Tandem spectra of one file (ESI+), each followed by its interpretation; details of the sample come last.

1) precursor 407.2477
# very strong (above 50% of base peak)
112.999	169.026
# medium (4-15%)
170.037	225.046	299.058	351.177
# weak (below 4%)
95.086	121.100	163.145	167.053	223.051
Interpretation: Likely siloxane background ion. A better scan would help confirm this. RT = 6.7 min

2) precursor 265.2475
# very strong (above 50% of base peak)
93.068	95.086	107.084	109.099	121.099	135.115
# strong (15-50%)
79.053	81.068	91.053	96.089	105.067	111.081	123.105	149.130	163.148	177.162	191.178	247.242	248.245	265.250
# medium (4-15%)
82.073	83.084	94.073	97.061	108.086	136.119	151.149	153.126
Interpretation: Tentative composition C16H34NaO+. Another ion of the same compound would help confirm this. RT = 7.1 min.
Peaks:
- 83.084 C6H11+
- 97.061 C4H10NaO+
- 153.126 C8H18NaO+
- 265.250 precursor

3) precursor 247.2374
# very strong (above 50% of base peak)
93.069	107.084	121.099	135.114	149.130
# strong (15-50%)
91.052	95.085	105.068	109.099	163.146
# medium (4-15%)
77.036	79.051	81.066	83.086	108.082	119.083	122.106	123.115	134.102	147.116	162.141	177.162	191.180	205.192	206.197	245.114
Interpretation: Tentative composition C16H32Na+. RT = 7.1 min.
Peaks:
- 83.086 C6H11+

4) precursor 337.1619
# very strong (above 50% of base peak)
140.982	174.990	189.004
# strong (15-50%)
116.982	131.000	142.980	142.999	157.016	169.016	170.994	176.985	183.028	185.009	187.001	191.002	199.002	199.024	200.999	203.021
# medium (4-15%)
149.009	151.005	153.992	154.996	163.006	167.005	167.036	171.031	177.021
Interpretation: Likely metal adduct ion. RT = 9.1 min

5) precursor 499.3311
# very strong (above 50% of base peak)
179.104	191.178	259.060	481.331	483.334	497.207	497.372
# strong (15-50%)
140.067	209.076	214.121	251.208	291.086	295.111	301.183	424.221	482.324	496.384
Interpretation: Tentative composition C24H50O8P+. The selected precursor is its M+2 isotope peak. RT = 9.2 min

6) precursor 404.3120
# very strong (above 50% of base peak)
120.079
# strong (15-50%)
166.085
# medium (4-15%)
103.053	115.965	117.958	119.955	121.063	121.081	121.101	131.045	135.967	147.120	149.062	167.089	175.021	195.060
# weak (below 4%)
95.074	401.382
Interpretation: [M+H]+ of C25H41NO3; probably Phe-C16:0, CCCCCCCCCCCCCCCC(=O)NC(Cc1ccccc1)C(=O)O or a near isomer. RT = 9.8 min.
Structure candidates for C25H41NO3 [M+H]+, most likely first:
- Phe-C16:0, CCCCCCCCCCCCCCCC(=O)NC(Cc1ccccc1)C(=O)O (0.78)
- not listed (0.22)
Peaks:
- 103.053 C8H7+
- 121.101 C9H13+
- 166.085 C9H12NO2+

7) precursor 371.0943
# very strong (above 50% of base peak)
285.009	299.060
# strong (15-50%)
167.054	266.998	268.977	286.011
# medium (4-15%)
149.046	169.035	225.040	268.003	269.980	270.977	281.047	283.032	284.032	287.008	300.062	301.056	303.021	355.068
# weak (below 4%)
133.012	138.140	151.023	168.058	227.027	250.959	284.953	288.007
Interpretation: Likely siloxane background ion. RT = 10.1 min

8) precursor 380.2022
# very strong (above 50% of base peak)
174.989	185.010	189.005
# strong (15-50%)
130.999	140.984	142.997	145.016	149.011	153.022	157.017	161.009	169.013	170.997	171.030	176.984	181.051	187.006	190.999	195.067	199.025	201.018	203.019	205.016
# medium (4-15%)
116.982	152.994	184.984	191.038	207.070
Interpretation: Likely metal adduct ion. RT = 10.2 min

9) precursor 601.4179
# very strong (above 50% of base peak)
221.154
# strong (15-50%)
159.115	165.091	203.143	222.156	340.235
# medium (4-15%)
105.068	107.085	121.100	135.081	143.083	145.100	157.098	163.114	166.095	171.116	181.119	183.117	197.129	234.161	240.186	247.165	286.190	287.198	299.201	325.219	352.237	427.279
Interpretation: Tentative composition C40H57O4+. RT = 11.1 min.
Peaks:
- 105.068 C8H9+
- 107.085 C8H11+
- 121.100 C9H13+
- 135.081 C9H11O+
- 145.100 C11H13+
- 159.115 C12H15+
- 165.091 C10H13O2+
- 171.116 C13H15+
- 183.117 C14H15+
- 203.143 C14H19O+
- 221.154 C14H21O2+
- 287.198 C19H27O2+
- 299.201 C20H27O2+
- 325.219 C22H29O2+
- 427.279 C27H39O4+

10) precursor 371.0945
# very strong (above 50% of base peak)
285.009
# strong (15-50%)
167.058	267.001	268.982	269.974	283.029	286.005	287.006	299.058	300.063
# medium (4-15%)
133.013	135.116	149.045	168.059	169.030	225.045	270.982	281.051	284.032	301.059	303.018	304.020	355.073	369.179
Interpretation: Likely siloxane background ion. RT = 11.4 min

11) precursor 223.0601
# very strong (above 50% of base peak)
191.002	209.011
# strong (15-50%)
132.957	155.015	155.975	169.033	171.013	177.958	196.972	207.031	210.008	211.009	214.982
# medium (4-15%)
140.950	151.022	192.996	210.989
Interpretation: Composition C11H11O5+; not identified further. May be an in-source fragment. Much of the strong signal is not assigned to this ion. RT = 11.5 min

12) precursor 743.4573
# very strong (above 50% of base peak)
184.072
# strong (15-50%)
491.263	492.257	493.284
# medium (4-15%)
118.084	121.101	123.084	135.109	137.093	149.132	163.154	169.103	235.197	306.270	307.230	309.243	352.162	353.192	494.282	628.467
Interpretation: Tentative composition C38H68N2O10P+. A better scan would help confirm this. RT = 11.7 min.
Peaks:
- 118.084 C5H12NO2+
- 121.101 C9H13+
- 137.093 C4H13N2O3+
- 149.132 C11H17+
- 169.103 C13H13+
- 184.072 C5H15NO4P+
- 628.467 C35H67NO6P+

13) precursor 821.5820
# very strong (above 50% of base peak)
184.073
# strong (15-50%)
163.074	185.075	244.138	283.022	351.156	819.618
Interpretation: Tentative composition C46H82N2O8P+. A better scan would help confirm this. RT = 12.0 min.
Peaks:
- 163.074 C10H11O2+
- 184.073 C5H15NO4P+

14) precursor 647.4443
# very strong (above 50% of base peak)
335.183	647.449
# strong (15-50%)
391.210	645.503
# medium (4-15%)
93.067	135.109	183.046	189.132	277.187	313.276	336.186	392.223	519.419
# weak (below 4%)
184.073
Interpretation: C36H64NaO8+; most likely C36H64O8 as [M+Na]+. No structure assigned. RT = 12.1 min.
Peaks:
- 183.046 C12H7O2+
- 313.276 C19H37O3+
- 391.210 C20H32NaO6+
- 647.449 precursor

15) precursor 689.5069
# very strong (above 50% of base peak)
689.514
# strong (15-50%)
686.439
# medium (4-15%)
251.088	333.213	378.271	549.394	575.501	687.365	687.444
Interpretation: Tentative composition C38H74O8P+. A better scan would help confirm this. RT = 12.1 min

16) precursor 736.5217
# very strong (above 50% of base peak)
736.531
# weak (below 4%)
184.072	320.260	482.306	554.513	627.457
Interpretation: Tentatively the lipid PC O-34:6 (C42H74NO7P, [M+H]+). A better scan would help confirm this. RT = 12.3 min.
Peaks:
- 184.072 C5H15NO4P+
- 320.260 C20H34NO2+
- 554.513 C34H68NO4+
- 736.531 precursor

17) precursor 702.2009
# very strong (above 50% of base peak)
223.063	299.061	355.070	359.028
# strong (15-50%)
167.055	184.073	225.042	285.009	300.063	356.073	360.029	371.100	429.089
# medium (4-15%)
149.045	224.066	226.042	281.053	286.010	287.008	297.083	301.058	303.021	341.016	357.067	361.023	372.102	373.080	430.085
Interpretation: Likely siloxane background ion. RT = 12.6 min

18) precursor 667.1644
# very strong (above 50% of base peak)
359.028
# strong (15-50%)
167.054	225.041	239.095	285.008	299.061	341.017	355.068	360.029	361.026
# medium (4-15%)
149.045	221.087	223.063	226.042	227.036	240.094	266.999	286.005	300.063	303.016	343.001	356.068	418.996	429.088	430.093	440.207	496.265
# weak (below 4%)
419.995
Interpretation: Likely siloxane background ion. RT = 12.6 min

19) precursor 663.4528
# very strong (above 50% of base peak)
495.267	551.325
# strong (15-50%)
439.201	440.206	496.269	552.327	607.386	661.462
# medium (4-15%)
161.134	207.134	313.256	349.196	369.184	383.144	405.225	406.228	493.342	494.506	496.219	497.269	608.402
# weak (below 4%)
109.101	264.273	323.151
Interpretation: [M+H]+ of C42H63O4P, probably Tris(2,4-di-tert-butylphenyl)phosphate, CC(C)(C)c1ccc(OP(=O)(Oc2ccc(C(C)(C)C)cc2C(C)(C)C)Oc2ccc(C(C)(C)C)cc2C(C)(C)C)c(C(C)(C)C)c1. RT = 13.2 min.
Structure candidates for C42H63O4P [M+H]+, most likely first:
- Tris(2,4-di-tert-butylphenyl)phosphate, CC(C)(C)c1ccc(OP(=O)(Oc2ccc(C(C)(C)C)cc2C(C)(C)C)Oc2ccc(C(C)(C)C)cc2C(C)(C)C)c(C(C)(C)C)c1 (0.81)
- not listed (0.19)
Peaks:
- 161.134 C12H17+
- 383.144 C22H24O4P+
- 439.201 C26H32O4P+
- 493.342 C29H50O4P+
- 495.267 C30H40O4P+
- 551.325 C34H48O4P+
- 607.386 C38H56O4P+ (loss of C4H8)

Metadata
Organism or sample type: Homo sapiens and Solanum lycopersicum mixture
MS platform: maXis
Study design: Benchmark dataset of defined mixtures of four extracts (NIST human serum, two human fecal samples, tomato seedling) at different ratios, run in triplicate. Three chromatographic conditions were run on a qTOF to test ordination methods.
Extract: 70/30 methanol/water, SPE Oasis HLB
Material: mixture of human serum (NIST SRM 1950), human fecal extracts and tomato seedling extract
Serum percent: 20
Study: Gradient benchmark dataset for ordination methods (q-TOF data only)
